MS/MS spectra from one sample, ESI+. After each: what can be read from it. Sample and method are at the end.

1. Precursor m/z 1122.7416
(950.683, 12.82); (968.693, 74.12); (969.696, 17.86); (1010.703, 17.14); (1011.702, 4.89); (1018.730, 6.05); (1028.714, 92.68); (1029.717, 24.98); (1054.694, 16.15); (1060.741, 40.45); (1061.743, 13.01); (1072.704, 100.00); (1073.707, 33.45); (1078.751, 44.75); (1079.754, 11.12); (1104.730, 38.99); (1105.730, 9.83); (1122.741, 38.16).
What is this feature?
Precursor loses H2O to 1104.730, CO2 to 1078.751. Eluted at 438 s.

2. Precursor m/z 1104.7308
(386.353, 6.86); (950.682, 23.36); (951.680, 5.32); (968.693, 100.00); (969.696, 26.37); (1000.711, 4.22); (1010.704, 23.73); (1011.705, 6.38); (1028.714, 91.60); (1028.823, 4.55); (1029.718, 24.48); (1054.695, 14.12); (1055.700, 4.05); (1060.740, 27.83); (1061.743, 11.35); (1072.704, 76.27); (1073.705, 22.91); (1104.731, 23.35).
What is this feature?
Precursor loses CH4O to 1072.704, CO2 to 1060.740. Eluted at 438 s.

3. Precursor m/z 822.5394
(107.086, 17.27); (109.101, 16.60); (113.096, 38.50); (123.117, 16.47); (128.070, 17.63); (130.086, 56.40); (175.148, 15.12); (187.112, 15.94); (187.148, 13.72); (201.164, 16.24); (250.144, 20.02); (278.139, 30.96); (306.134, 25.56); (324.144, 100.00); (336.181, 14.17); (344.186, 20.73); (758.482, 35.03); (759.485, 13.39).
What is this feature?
Tentative composition C45H76NO12+. Eluted at 439 s.
Annotated peaks: m/z 758.482 C43H68NO10+ (loss of C2H8O2); m/z 344.186 C20H26NO4+; m/z 336.181 C18H26NO5+; m/z 324.144 C16H22NO6+; m/z 306.134 C16H20NO5+; m/z 278.139 C15H20NO4+; m/z 250.144 C14H20NO3+; m/z 201.164 C15H21+; m/z 187.148 C14H19+; m/z 187.112 C13H15O+; m/z 175.148 C13H19+; m/z 130.086 C6H12NO2+; m/z 128.070 C6H10NO2+; m/z 123.117 C9H15+; m/z 113.096 C7H13O+; m/z 109.101 C8H13+; m/z 107.086 C8H11+
Possible structures for C45H75NO12 [M+H]+ (probability): Meridamycin, CCC1=CCC(C(C)=CC(C)C(C)O)OC(=O)C2CCCCN2C(=O)C(=O)C2(O)OC(CCC2C)CC(O)C(C)C(O)CC(O)CC(O)C(C)=CC(C)CC(C)C1O: 15%; something else: 85%

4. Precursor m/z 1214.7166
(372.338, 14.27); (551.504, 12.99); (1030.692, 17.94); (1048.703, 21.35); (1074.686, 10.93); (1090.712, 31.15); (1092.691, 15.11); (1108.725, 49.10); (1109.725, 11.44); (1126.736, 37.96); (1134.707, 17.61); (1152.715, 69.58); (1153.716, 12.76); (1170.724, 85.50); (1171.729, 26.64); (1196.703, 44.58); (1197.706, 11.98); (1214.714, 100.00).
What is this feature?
Tentatively Malonylniphimycin, CNC(=N)NCCCC=CCCCC(C)CC(C)C1OC(=O)C(C)C(O)C=CC(C)C(O)CC(O)C(C)C(O)CCC(C)C(O)CC2(O)OC(CC(OC(=O)CC(=O)O)CC(O)CC(O)CC(O)C=CC=CC1C)CC(OC(=O)CC(=O)O)C2O or a related isomer (C61H103N3O21, [M+H]+). Likely class: Carboxylic acids and derivatives. Eluted at 440 s.
Annotated peaks: m/z 1214.714 C61H104N3O21+ precursor; m/z 1196.703 C61H102N3O20+ (loss of H2O); m/z 1170.724 C60H104N3O19+ (loss of CO2); m/z 1152.715 C60H102N3O18+ (loss of CH2O3); m/z 1134.707 C60H100N3O17+ (loss of CH4O4); m/z 1126.736 C59H104N3O17+ (loss of C2O4); m/z 1109.725 C60H103NO17+•; m/z 1108.725 C59H102N3O16+; m/z 1090.712 C59H100N3O15+; m/z 1048.703 C57H98N3O14+; m/z 1030.692 C57H96N3O13+; m/z 372.338 C24H42N3+
Possible structures for C61H103N3O21 [M+H]+ (probability): Malonylniphimycin, CNC(=N)NCCCC=CCCCC(C)CC(C)C1OC(=O)C(C)C(O)C=CC(C)C(O)CC(O)C(C)C(O)CCC(C)C(O)CC2(O)OC(CC(OC(=O)CC(=O)O)CC(O)CC(O)CC(O)C=CC=CC1C)CC(OC(=O)CC(=O)O)C2O: 18%; something else: 82%

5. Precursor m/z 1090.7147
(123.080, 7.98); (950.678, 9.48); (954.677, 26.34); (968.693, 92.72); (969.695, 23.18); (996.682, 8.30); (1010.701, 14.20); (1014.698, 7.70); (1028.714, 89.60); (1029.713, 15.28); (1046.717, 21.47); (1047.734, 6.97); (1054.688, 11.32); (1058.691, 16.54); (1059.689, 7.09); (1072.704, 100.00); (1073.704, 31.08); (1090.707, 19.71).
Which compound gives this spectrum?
Precursor loses H2O to 1072.704, CH4O to 1058.691. By mass alone: 123.080 C8H11O+. Eluted at 441 s.

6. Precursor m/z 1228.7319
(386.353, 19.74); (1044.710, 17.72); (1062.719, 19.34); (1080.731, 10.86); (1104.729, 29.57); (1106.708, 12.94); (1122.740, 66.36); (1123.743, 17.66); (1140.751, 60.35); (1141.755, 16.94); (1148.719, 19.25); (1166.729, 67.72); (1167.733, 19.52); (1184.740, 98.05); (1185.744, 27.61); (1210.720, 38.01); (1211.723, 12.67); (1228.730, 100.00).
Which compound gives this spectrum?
Tentatively Niphimycin E, CNC(=N)NCCCC=CCCCC(C)CC(C)C1OC(=O)C(C)C(O)C=CC(C)C(O)CC(O)C(C)C(O)CCC(C)C(OC(=O)CC(=O)O)CC2(O)OC(CC(OC(=O)CC(=O)O)CC(O)CC(O)C(C)C(O)C=CC=CC1C)CC(O)C2O or a related isomer (C62H105N3O21, [M+H]+). Likely class: Carboxylic acids and derivatives. Eluted at 441 s.
Annotated peaks: m/z 1228.730 C62H106N3O21+ precursor; m/z 1210.720 C62H104N3O20+ (loss of H2O); m/z 1184.740 C61H106N3O19+ (loss of CO2); m/z 1166.729 C61H104N3O18+ (loss of CH2O3); m/z 1148.719 C61H102N3O17+ (loss of CH4O4); m/z 1140.751 C60H106N3O17+ (loss of C2O4); m/z 1122.740 C60H104N3O16+; m/z 1106.708 C59H100N3O16+; m/z 1104.729 C60H102N3O15+; m/z 1080.731 C58H102N3O15+; m/z 1062.719 C58H100N3O14+; m/z 1044.710 C58H98N3O13+; m/z 386.353 C25H44N3+
Possible structures for C62H105N3O21 [M+H]+ (probability): 19-O-malonylniphimycin, CNC(=N)NCCCC=CCCCC(C)CC(C)C1OC(=O)C(C)C(O)C=CC(C)C(O)CC(O)C(C)C(O)CCC(C)C(O)CC2(O)OC(CC(OC(=O)CC(=O)O)CC(O)CC(O)C(C)C(O)C=CC=CC1C)CC(OC(=O)CC(=O)O)C2O: 16%; Niphimycin D, CN=C(N)NCCCC=CCCCC(C)CC(C)C1OC(=O)C(C)C(O)C=CC(C)C(O)CC(O)C(C)C(O)CCC(C)C(O)CC2(O)OC(CC(O)CC(OC(=O)CC(=O)O)CC(O)C(C)C(O)C=CC=CC1C)CC(OC(=O)CC(=O)O)C2O: 9%; Niphimycin E, CNC(=N)NCCCC=CCCCC(C)CC(C)C1OC(=O)C(C)C(O)C=CC(C)C(O)CC(O)C(C)C(O)CCC(C)C(OC(=O)CC(=O)O)CC2(O)OC(CC(OC(=O)CC(=O)O)CC(O)CC(O)C(C)C(O)C=CC=CC1C)CC(O)C2O: 4%; CNC(=N)NCCCC=CCCCC(C)CC(C)C1OC(=O)C(C)C(O)C=CC(C)C(O)CC(O)C(C)C(O)CCC(C)C(O)CC2(O)OC(CC(OC(=O)CC(=O)O)CC(O)CC(O)C(C)C(O)C=CC=CC1C)CC(O)C2OC(=O)CC(=O)O: 3%; something else: 68%

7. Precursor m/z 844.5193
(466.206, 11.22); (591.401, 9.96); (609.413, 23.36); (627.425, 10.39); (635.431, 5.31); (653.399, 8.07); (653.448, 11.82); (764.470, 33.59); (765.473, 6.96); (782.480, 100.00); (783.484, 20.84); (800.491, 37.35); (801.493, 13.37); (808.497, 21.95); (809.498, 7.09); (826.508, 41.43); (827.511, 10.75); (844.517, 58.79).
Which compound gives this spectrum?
Tentative composition C45H75NNaO12+. Eluted at 441 s.
Annotated peaks: m/z 844.517 C45H75NNaO12+ precursor; m/z 826.508 C45H73NNaO11+ (loss of H2O); m/z 800.491 C43H71NNaO11+ (loss of C2H4O); m/z 782.480 C43H69NNaO10+ (loss of C2H6O2); m/z 653.448 C33H65O12+; m/z 591.401 C36H56NaO5+

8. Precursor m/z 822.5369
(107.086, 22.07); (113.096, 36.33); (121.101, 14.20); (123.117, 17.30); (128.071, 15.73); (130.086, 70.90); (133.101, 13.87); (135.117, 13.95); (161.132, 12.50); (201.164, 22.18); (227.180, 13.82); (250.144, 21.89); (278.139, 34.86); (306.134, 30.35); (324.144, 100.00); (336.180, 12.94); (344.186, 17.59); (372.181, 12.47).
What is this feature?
Tentative composition C45H76NO12+. Eluted at 442 s.
Annotated peaks: m/z 372.181 C21H26NO5+; m/z 344.186 C20H26NO4+; m/z 336.180 C18H26NO5+; m/z 324.144 C16H22NO6+; m/z 306.134 C16H20NO5+; m/z 278.139 C15H20NO4+; m/z 250.144 C14H20NO3+; m/z 227.180 C17H23+; m/z 201.164 C15H21+; m/z 161.132 C12H17+; m/z 135.117 C10H15+; m/z 133.101 C10H13+; m/z 130.086 C6H12NO2+; m/z 128.071 C6H10NO2+; m/z 123.117 C9H15+; m/z 121.101 C9H13+; m/z 113.096 C7H13O+; m/z 107.086 C8H11+
Possible structures for C45H75NO12 [M+H]+ (probability): Meridamycin, CCC1=CCC(C(C)=CC(C)C(C)O)OC(=O)C2CCCCN2C(=O)C(=O)C2(O)OC(CCC2C)CC(O)C(C)C(O)CC(O)CC(O)C(C)=CC(C)CC(C)C1O: 15%; something else: 85%

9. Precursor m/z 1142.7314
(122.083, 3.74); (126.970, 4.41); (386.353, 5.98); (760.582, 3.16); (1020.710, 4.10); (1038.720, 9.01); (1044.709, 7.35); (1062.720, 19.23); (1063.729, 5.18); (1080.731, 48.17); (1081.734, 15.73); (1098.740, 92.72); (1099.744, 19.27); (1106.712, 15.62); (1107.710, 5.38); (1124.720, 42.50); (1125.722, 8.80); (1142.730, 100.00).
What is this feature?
Tentatively Niphimycin, CNC(=N)NCCCC=CCCCC(C)CC(C)C1OC(=O)C(C)C(O)C=CC(C)C(O)CC(O)C(C)C(O)CCC(C)C(O)CC2(O)OC(CC(OC(=O)CC(=O)O)CC(O)CC(O)C(C)C(O)C=CC=CC1C)CC(O)C2O or a related isomer (C59H103N3O18, [M+H]+). Likely class: Macrolides and analogues. Eluted at 442 s.
Annotated peaks: m/z 1142.730 C59H104N3O18+ precursor; m/z 1124.720 C59H102N3O17+ (loss of H2O); m/z 1106.712 C59H100N3O16+ (loss of 2 H2O); m/z 1098.740 C58H104N3O16+ (loss of CO2); m/z 1080.731 C58H102N3O15+ (loss of CH2O3); m/z 1062.720 C58H100N3O14+ (loss of CH4O4); m/z 1044.709 C58H98N3O13+ (loss of CH6O5); m/z 1038.720 C56H100N3O14+; m/z 1020.710 C56H98N3O13+; m/z 386.353 C25H44N3+
Possible structures for C59H103N3O18 [M+H]+ (probability): Niphimycin, CNC(=N)NCCCC=CCCCC(C)CC(C)C1OC(=O)C(C)C(O)C=CC(C)C(O)CC(O)C(C)C(O)CCC(C)C(O)CC2(O)OC(CC(OC(=O)CC(=O)O)CC(O)CC(O)C(C)C(O)C=CC=CC1C)CC(O)C2O: 25%; Scopafungin, CC(CCCC=CCCCN(C)C(=N)N)CC(C)C1OC(=O)C(C)C(O)C=CC(C)C(O)C(C)C(O)C(C)C(O)CCCC(O)CC2(O)OC(CC(OC(=O)CC(=O)O)CC(O)CC(O)C(C)C(O)C=CC=CC1C)CC(O)C2O: 21%; niphimycin C, CN=C(N)NCCCC=CCCCC(C)CC(C)C1OC(=O)C(C)C(O)C=CC(C)C(O)CC(O)C(C)C(O)CCC(C)C(O)CC2(O)OC(CC(O)CC(OC(=O)CC(=O)O)CC(O)C(C)C(O)C=CC=CC1C)CC(O)C2O: 11%; something else: 43%

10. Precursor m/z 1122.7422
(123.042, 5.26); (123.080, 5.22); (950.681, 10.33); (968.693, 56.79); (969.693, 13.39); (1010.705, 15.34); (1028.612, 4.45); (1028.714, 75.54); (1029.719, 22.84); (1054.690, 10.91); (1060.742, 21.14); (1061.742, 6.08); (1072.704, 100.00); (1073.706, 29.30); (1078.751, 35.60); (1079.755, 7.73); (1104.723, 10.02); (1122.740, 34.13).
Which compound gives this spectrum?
Precursor loses CO2 to 1078.751. By mass alone: 123.080 C8H11O+. Eluted at 443 s.

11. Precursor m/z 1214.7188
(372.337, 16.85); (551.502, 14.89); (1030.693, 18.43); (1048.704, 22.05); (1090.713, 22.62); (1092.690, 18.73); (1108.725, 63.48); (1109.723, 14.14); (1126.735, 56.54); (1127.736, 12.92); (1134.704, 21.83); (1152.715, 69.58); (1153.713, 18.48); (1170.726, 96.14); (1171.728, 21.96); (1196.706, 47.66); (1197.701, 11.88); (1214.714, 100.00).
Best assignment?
Tentatively Malonylniphimycin, CNC(=N)NCCCC=CCCCC(C)CC(C)C1OC(=O)C(C)C(O)C=CC(C)C(O)CC(O)C(C)C(O)CCC(C)C(O)CC2(O)OC(CC(OC(=O)CC(=O)O)CC(O)CC(O)CC(O)C=CC=CC1C)CC(OC(=O)CC(=O)O)C2O or a related isomer (C61H103N3O21, [M+H]+). Likely class: Carboxylic acids and derivatives. Eluted at 445 s.
Annotated peaks: m/z 1214.714 C61H104N3O21+ precursor; m/z 1196.706 C61H102N3O20+ (loss of H2O); m/z 1170.726 C60H104N3O19+ (loss of CO2); m/z 1152.715 C60H102N3O18+ (loss of CH2O3); m/z 1134.704 C60H100N3O17+ (loss of CH4O4); m/z 1126.735 C59H104N3O17+ (loss of C2O4); m/z 1109.723 C60H103NO17+•; m/z 1108.725 C59H102N3O16+; m/z 1092.690 C55H100N2O19+•; m/z 1090.713 C59H100N3O15+; m/z 1048.704 C57H98N3O14+; m/z 1030.693 C57H96N3O13+; m/z 372.337 C24H42N3+
Possible structures for C61H103N3O21 [M+H]+ (probability): Malonylniphimycin, CNC(=N)NCCCC=CCCCC(C)CC(C)C1OC(=O)C(C)C(O)C=CC(C)C(O)CC(O)C(C)C(O)CCC(C)C(O)CC2(O)OC(CC(OC(=O)CC(=O)O)CC(O)CC(O)CC(O)C=CC=CC1C)CC(OC(=O)CC(=O)O)C2O: 18%; something else: 82%

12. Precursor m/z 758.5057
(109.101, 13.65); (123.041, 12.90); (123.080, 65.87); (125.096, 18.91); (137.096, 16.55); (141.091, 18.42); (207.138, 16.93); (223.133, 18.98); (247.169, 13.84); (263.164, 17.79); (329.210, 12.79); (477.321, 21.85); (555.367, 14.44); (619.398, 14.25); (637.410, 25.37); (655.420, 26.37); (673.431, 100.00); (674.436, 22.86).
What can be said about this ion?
By mass alone: 141.091 C8H13O2+, 137.096 C9H13O+, 125.096 C8H13O+, 123.080 C8H11O+, 109.101 C8H13+. Eluted at 445 s.

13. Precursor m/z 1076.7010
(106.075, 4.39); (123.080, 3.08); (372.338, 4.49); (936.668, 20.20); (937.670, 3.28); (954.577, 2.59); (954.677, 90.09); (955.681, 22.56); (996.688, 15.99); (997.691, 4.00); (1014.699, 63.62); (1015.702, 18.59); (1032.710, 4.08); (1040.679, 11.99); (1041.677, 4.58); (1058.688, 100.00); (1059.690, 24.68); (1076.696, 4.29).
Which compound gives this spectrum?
Precursor loses H2O to 1058.688, 2 H2O to 1040.679. Eluted at 446 s.

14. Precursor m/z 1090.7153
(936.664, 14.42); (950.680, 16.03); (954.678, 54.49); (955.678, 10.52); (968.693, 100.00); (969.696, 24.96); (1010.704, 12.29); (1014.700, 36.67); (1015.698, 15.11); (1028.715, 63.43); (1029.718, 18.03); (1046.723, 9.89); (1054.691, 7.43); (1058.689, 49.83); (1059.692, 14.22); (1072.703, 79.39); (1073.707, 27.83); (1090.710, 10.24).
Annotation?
Precursor loses H2O to 1072.703, CH4O to 1058.689. Eluted at 446 s.

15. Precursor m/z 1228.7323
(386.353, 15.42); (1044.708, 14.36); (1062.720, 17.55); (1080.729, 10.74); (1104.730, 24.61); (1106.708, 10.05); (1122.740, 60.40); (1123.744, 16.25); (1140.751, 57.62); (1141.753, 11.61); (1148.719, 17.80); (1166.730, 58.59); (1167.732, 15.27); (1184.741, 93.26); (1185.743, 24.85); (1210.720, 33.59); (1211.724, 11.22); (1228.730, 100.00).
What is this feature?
Tentatively Niphimycin E, CNC(=N)NCCCC=CCCCC(C)CC(C)C1OC(=O)C(C)C(O)C=CC(C)C(O)CC(O)C(C)C(O)CCC(C)C(OC(=O)CC(=O)O)CC2(O)OC(CC(OC(=O)CC(=O)O)CC(O)CC(O)C(C)C(O)C=CC=CC1C)CC(O)C2O or a related isomer (C62H105N3O21, [M+H]+). Likely class: Carboxylic acids and derivatives. Eluted at 447 s.
Annotated peaks: m/z 1228.730 C62H106N3O21+ precursor; m/z 1210.720 C62H104N3O20+ (loss of H2O); m/z 1184.741 C61H106N3O19+ (loss of CO2); m/z 1166.730 C61H104N3O18+ (loss of CH2O3); m/z 1148.719 C61H102N3O17+ (loss of CH4O4); m/z 1140.751 C60H106N3O17+ (loss of C2O4); m/z 1122.740 C60H104N3O16+; m/z 1106.708 C59H100N3O16+; m/z 1104.730 C60H102N3O15+; m/z 1080.729 C58H102N3O15+; m/z 1062.720 C58H100N3O14+; m/z 1044.708 C58H98N3O13+; m/z 386.353 C25H44N3+
Possible structures for C62H105N3O21 [M+H]+ (probability): 19-O-malonylniphimycin, CNC(=N)NCCCC=CCCCC(C)CC(C)C1OC(=O)C(C)C(O)C=CC(C)C(O)CC(O)C(C)C(O)CCC(C)C(O)CC2(O)OC(CC(OC(=O)CC(=O)O)CC(O)CC(O)C(C)C(O)C=CC=CC1C)CC(OC(=O)CC(=O)O)C2O: 16%; Niphimycin D, CN=C(N)NCCCC=CCCCC(C)CC(C)C1OC(=O)C(C)C(O)C=CC(C)C(O)CC(O)C(C)C(O)CCC(C)C(O)CC2(O)OC(CC(O)CC(OC(=O)CC(=O)O)CC(O)C(C)C(O)C=CC=CC1C)CC(OC(=O)CC(=O)O)C2O: 9%; Niphimycin E, CNC(=N)NCCCC=CCCCC(C)CC(C)C1OC(=O)C(C)C(O)C=CC(C)C(O)CC(O)C(C)C(O)CCC(C)C(OC(=O)CC(=O)O)CC2(O)OC(CC(OC(=O)CC(=O)O)CC(O)CC(O)C(C)C(O)C=CC=CC1C)CC(O)C2O: 4%; CNC(=N)NCCCC=CCCCC(C)CC(C)C1OC(=O)C(C)C(O)C=CC(C)C(O)CC(O)C(C)C(O)CCC(C)C(O)CC2(O)OC(CC(OC(=O)CC(=O)O)CC(O)CC(O)C(C)C(O)C=CC=CC1C)CC(O)C2OC(=O)CC(=O)O: 3%; something else: 68%

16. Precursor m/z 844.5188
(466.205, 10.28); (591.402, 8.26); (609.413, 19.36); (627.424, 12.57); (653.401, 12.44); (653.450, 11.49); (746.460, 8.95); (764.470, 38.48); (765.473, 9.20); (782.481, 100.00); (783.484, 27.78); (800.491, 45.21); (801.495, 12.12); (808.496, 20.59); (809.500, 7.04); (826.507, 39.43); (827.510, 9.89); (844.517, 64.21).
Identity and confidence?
Tentative composition C45H75NNaO12+. Eluted at 447 s.
Annotated peaks: m/z 844.517 C45H75NNaO12+ precursor; m/z 826.507 C45H73NNaO11+ (loss of H2O); m/z 800.491 C43H71NNaO11+ (loss of C2H4O); m/z 653.450 C36H63NO9+•; m/z 653.401 C37H58NaO8+; m/z 591.402 C36H56NaO5+; m/z 466.205 C21H33NNaO9+

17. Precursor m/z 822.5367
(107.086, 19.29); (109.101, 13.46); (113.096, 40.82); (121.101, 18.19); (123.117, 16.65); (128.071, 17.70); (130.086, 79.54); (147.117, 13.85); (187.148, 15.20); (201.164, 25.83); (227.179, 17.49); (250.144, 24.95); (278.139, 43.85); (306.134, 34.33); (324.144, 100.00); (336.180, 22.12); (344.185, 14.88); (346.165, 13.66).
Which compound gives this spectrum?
Tentative composition C45H76NO12+. Eluted at 447 s.
Annotated peaks: m/z 346.165 C19H24NO5+; m/z 344.185 C20H26NO4+; m/z 336.180 C18H26NO5+; m/z 324.144 C16H22NO6+; m/z 306.134 C16H20NO5+; m/z 278.139 C15H20NO4+; m/z 250.144 C14H20NO3+; m/z 227.179 C17H23+; m/z 201.164 C15H21+; m/z 187.148 C14H19+; m/z 147.117 C11H15+; m/z 130.086 C6H12NO2+; m/z 128.071 C6H10NO2+; m/z 123.117 C9H15+; m/z 121.101 C9H13+; m/z 113.096 C7H13O+; m/z 109.101 C8H13+; m/z 107.086 C8H11+
Possible structures for C45H75NO12 [M+H]+ (probability): Meridamycin, CCC1=CCC(C(C)=CC(C)C(C)O)OC(=O)C2CCCCN2C(=O)C(=O)C2(O)OC(CCC2C)CC(O)C(C)C(O)CC(O)CC(O)C(C)=CC(C)CC(C)C1O: 16%; something else: 84%

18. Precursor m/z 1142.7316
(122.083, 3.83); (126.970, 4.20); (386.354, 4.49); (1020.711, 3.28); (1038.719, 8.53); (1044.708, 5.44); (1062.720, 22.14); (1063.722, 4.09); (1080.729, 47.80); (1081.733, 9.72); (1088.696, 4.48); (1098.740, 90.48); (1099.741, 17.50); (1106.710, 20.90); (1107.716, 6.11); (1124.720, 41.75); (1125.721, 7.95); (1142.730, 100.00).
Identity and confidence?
Tentatively Niphimycin, CNC(=N)NCCCC=CCCCC(C)CC(C)C1OC(=O)C(C)C(O)C=CC(C)C(O)CC(O)C(C)C(O)CCC(C)C(O)CC2(O)OC(CC(OC(=O)CC(=O)O)CC(O)CC(O)C(C)C(O)C=CC=CC1C)CC(O)C2O or a related isomer (C59H103N3O18, [M+H]+). Likely class: Macrolides and analogues. Eluted at 448 s.
Annotated peaks: m/z 1142.730 C59H104N3O18+ precursor; m/z 1124.720 C59H102N3O17+ (loss of H2O); m/z 1106.710 C59H100N3O16+ (loss of 2 H2O); m/z 1098.740 C58H104N3O16+ (loss of CO2); m/z 1088.696 C59H98N3O15+ (loss of 3 H2O); m/z 1080.729 C58H102N3O15+ (loss of CH2O3); m/z 1062.720 C58H100N3O14+ (loss of CH4O4); m/z 1044.708 C58H98N3O13+ (loss of CH6O5); m/z 1038.719 C56H100N3O14+
Possible structures for C59H103N3O18 [M+H]+ (probability): Niphimycin, CNC(=N)NCCCC=CCCCC(C)CC(C)C1OC(=O)C(C)C(O)C=CC(C)C(O)CC(O)C(C)C(O)CCC(C)C(O)CC2(O)OC(CC(OC(=O)CC(=O)O)CC(O)CC(O)C(C)C(O)C=CC=CC1C)CC(O)C2O: 25%; Scopafungin, CC(CCCC=CCCCN(C)C(=N)N)CC(C)C1OC(=O)C(C)C(O)C=CC(C)C(O)C(C)C(O)C(C)C(O)CCCC(O)CC2(O)OC(CC(OC(=O)CC(=O)O)CC(O)CC(O)C(C)C(O)C=CC=CC1C)CC(O)C2O: 21%; niphimycin C, CN=C(N)NCCCC=CCCCC(C)CC(C)C1OC(=O)C(C)C(O)C=CC(C)C(O)CC(O)C(C)C(O)CCC(C)C(O)CC2(O)OC(CC(O)CC(OC(=O)CC(=O)O)CC(O)C(C)C(O)C=CC=CC1C)CC(O)C2O: 11%; something else: 43%

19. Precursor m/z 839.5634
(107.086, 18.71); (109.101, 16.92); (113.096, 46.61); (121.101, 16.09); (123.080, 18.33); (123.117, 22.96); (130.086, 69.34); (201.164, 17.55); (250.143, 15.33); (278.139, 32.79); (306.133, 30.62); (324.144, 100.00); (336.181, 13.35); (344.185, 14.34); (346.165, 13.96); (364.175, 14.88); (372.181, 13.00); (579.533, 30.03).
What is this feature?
By mass alone: 130.086 C6H12NO2+, 123.117 C9H15+, 123.080 C8H11O+, 121.101 C9H13+, 113.096 C7H13O+, 109.101 C8H13+, 107.086 C8H11+. Eluted at 448 s.

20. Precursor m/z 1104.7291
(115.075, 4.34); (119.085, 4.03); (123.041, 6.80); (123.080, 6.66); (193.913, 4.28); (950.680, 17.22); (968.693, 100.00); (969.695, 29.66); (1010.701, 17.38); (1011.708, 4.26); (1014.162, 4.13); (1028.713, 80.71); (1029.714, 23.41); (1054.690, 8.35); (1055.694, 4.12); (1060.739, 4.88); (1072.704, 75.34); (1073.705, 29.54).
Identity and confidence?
Precursor loses CH4O to 1072.704. By mass alone: 123.080 C8H11O+. Eluted at 449 s.

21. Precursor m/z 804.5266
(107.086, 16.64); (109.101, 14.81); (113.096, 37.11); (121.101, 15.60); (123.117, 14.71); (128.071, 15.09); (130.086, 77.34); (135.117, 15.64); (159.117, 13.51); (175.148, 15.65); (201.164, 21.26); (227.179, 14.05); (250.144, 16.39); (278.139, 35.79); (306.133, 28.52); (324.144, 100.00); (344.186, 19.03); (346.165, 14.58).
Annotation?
Tentative composition C45H74NO11+. Eluted at 450 s.
Annotated peaks: m/z 346.165 C19H24NO5+; m/z 344.186 C20H26NO4+; m/z 324.144 C16H22NO6+; m/z 306.133 C16H20NO5+; m/z 278.139 C15H20NO4+; m/z 250.144 C14H20NO3+; m/z 227.179 C17H23+; m/z 201.164 C15H21+; m/z 175.148 C13H19+; m/z 159.117 C12H15+; m/z 135.117 C10H15+; m/z 130.086 C6H12NO2+; m/z 128.071 C6H10NO2+; m/z 123.117 C9H15+; m/z 121.101 C9H13+; m/z 113.096 C7H13O+; m/z 109.101 C8H13+; m/z 107.086 C8H11+

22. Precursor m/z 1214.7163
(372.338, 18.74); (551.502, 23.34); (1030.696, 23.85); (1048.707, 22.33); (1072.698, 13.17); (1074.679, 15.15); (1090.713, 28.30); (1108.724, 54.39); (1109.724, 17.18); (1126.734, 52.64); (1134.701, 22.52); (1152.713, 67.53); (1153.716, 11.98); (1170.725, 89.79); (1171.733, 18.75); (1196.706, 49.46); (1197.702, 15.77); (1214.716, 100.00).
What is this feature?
Tentatively Malonylniphimycin, CNC(=N)NCCCC=CCCCC(C)CC(C)C1OC(=O)C(C)C(O)C=CC(C)C(O)CC(O)C(C)C(O)CCC(C)C(O)CC2(O)OC(CC(OC(=O)CC(=O)O)CC(O)CC(O)CC(O)C=CC=CC1C)CC(OC(=O)CC(=O)O)C2O or a related isomer (C61H103N3O21, [M+H]+). Eluted at 451 s.
Annotated peaks: m/z 1214.716 C61H104N3O21+ precursor; m/z 1196.706 C61H102N3O20+ (loss of H2O); m/z 1170.725 C60H104N3O19+ (loss of CO2); m/z 1152.713 C60H102N3O18+ (loss of CH2O3); m/z 1126.734 C59H104N3O17+ (loss of C2O4); m/z 1109.724 C60H103NO17+•; m/z 1108.724 C59H102N3O16+; m/z 1090.713 C59H100N3O15+; m/z 1030.696 C57H96N3O13+; m/z 372.338 C24H42N3+
Possible structures for C61H103N3O21 [M+H]+ (probability): Malonylniphimycin, CNC(=N)NCCCC=CCCCC(C)CC(C)C1OC(=O)C(C)C(O)C=CC(C)C(O)CC(O)C(C)C(O)CCC(C)C(O)CC2(O)OC(CC(OC(=O)CC(=O)O)CC(O)CC(O)CC(O)C=CC=CC1C)CC(OC(=O)CC(=O)O)C2O: 18%; something else: 82%

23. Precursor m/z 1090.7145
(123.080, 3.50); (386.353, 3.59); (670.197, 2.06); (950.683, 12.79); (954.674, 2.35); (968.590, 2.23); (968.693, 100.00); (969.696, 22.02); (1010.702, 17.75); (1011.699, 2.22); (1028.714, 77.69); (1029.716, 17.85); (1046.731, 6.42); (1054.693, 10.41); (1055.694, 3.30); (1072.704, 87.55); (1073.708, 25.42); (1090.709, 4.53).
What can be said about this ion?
Precursor loses H2O to 1072.704, 2 H2O to 1054.693. Eluted at 452 s.

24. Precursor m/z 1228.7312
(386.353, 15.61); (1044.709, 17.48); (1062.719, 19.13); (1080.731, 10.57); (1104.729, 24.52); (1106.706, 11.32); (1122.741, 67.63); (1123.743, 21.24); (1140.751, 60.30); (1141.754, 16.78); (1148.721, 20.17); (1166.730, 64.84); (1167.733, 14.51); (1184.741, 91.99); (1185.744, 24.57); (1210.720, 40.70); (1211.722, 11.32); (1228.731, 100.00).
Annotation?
Tentatively Niphimycin E, CNC(=N)NCCCC=CCCCC(C)CC(C)C1OC(=O)C(C)C(O)C=CC(C)C(O)CC(O)C(C)C(O)CCC(C)C(OC(=O)CC(=O)O)CC2(O)OC(CC(OC(=O)CC(=O)O)CC(O)CC(O)C(C)C(O)C=CC=CC1C)CC(O)C2O or a related isomer (C62H105N3O21, [M+H]+). Likely class: Carboxylic acids and derivatives. Eluted at 453 s.
Annotated peaks: m/z 1228.731 C62H106N3O21+ precursor; m/z 1210.720 C62H104N3O20+ (loss of H2O); m/z 1184.741 C61H106N3O19+ (loss of CO2); m/z 1166.730 C61H104N3O18+ (loss of CH2O3); m/z 1148.721 C61H102N3O17+ (loss of CH4O4); m/z 1140.751 C60H106N3O17+ (loss of C2O4); m/z 1122.741 C60H104N3O16+; m/z 1104.729 C60H102N3O15+; m/z 1080.731 C58H102N3O15+; m/z 1062.719 C58H100N3O14+; m/z 1044.709 C58H98N3O13+; m/z 386.353 C25H44N3+
Possible structures for C62H105N3O21 [M+H]+ (probability): 19-O-malonylniphimycin, CNC(=N)NCCCC=CCCCC(C)CC(C)C1OC(=O)C(C)C(O)C=CC(C)C(O)CC(O)C(C)C(O)CCC(C)C(O)CC2(O)OC(CC(OC(=O)CC(=O)O)CC(O)CC(O)C(C)C(O)C=CC=CC1C)CC(OC(=O)CC(=O)O)C2O: 16%; Niphimycin D, CN=C(N)NCCCC=CCCCC(C)CC(C)C1OC(=O)C(C)C(O)C=CC(C)C(O)CC(O)C(C)C(O)CCC(C)C(O)CC2(O)OC(CC(O)CC(OC(=O)CC(=O)O)CC(O)C(C)C(O)C=CC=CC1C)CC(OC(=O)CC(=O)O)C2O: 9%; Niphimycin E, CNC(=N)NCCCC=CCCCC(C)CC(C)C1OC(=O)C(C)C(O)C=CC(C)C(O)CC(O)C(C)C(O)CCC(C)C(OC(=O)CC(=O)O)CC2(O)OC(CC(OC(=O)CC(=O)O)CC(O)CC(O)C(C)C(O)C=CC=CC1C)CC(O)C2O: 4%; CNC(=N)NCCCC=CCCCC(C)CC(C)C1OC(=O)C(C)C(O)C=CC(C)C(O)CC(O)C(C)C(O)CCC(C)C(O)CC2(O)OC(CC(OC(=O)CC(=O)O)CC(O)CC(O)C(C)C(O)C=CC=CC1C)CC(O)C2OC(=O)CC(=O)O: 3%; something else: 68%

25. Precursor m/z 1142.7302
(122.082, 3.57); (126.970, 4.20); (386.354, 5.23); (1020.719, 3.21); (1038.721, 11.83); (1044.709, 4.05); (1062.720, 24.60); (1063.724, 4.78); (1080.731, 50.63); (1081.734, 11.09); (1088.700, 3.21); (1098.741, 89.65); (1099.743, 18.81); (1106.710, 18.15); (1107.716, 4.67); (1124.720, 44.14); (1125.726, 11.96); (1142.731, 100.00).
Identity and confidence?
Tentatively Niphimycin, CNC(=N)NCCCC=CCCCC(C)CC(C)C1OC(=O)C(C)C(O)C=CC(C)C(O)CC(O)C(C)C(O)CCC(C)C(O)CC2(O)OC(CC(OC(=O)CC(=O)O)CC(O)CC(O)C(C)C(O)C=CC=CC1C)CC(O)C2O or a related isomer (C59H103N3O18, [M+H]+). Likely class: Macrolides and analogues. Eluted at 454 s.
Annotated peaks: m/z 1142.731 C59H104N3O18+ precursor; m/z 1124.720 C59H102N3O17+ (loss of H2O); m/z 1106.710 C59H100N3O16+ (loss of 2 H2O); m/z 1098.741 C58H104N3O16+ (loss of CO2); m/z 1080.731 C58H102N3O15+ (loss of CH2O3); m/z 1062.720 C58H100N3O14+ (loss of CH4O4); m/z 1044.709 C58H98N3O13+ (loss of CH6O5); m/z 1038.721 C56H100N3O14+
Possible structures for C59H103N3O18 [M+H]+ (probability): Niphimycin, CNC(=N)NCCCC=CCCCC(C)CC(C)C1OC(=O)C(C)C(O)C=CC(C)C(O)CC(O)C(C)C(O)CCC(C)C(O)CC2(O)OC(CC(OC(=O)CC(=O)O)CC(O)CC(O)C(C)C(O)C=CC=CC1C)CC(O)C2O: 25%; Scopafungin, CC(CCCC=CCCCN(C)C(=N)N)CC(C)C1OC(=O)C(C)C(O)C=CC(C)C(O)C(C)C(O)C(C)C(O)CCCC(O)CC2(O)OC(CC(OC(=O)CC(=O)O)CC(O)CC(O)C(C)C(O)C=CC=CC1C)CC(O)C2O: 21%; niphimycin C, CN=C(N)NCCCC=CCCCC(C)CC(C)C1OC(=O)C(C)C(O)C=CC(C)C(O)CC(O)C(C)C(O)CCC(C)C(O)CC2(O)OC(CC(O)CC(OC(=O)CC(=O)O)CC(O)C(C)C(O)C=CC=CC1C)CC(O)C2O: 11%; something else: 43%

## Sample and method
Species: Streptomyces sp.
Mass spectrometer: Q Exactive
Study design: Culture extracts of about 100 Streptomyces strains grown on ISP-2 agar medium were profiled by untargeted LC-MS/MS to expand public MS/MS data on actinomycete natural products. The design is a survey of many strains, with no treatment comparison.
This injection: time: 14 days; material: culture extract; method: C18 reversed phase, positive mode DDA, Q Exactive; medium: ISP-2 agar; extract: methanol
Dataset: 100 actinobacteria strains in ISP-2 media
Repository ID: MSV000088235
